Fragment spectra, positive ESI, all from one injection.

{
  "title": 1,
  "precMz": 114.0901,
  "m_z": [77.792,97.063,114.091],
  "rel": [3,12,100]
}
Mass differences fit NH3 to 97.063. The ion is C6H12NO+. A better scan would help confirm this. RT 1.3 min.

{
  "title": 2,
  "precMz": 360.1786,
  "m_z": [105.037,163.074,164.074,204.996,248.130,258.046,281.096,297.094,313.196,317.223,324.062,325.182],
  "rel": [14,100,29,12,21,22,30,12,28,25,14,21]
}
Best ion formula, uncertain: C20H26NO5+. This ion alone may not settle the call. Much of the strong signal is not assigned to this ion. RT 1.9 min.

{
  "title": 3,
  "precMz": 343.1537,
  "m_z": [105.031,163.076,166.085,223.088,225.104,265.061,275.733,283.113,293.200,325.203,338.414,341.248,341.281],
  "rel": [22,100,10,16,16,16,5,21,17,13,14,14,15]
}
Likely Di(propylene glycol) dibenzoate, CC(COCC(C)OC(=O)c1ccccc1)OC(=O)c1ccccc1 (C20H22O5, [M+H]+). Much of the strong signal is not assigned to this ion. RT 2.5 min.

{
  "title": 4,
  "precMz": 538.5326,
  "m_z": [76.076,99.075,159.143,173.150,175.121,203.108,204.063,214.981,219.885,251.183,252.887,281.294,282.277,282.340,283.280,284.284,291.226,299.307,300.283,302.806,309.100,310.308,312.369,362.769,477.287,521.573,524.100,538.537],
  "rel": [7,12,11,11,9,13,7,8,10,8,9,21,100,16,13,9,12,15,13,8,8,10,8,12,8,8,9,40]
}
Best ion formula, uncertain: C34H69N2O2+. The selected precursor is its M+1 isotope peak. RT 8.9 min.

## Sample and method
MS platform: maXis
Run type: blank
Method: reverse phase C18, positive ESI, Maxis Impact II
Data set: Lululemon clothes study
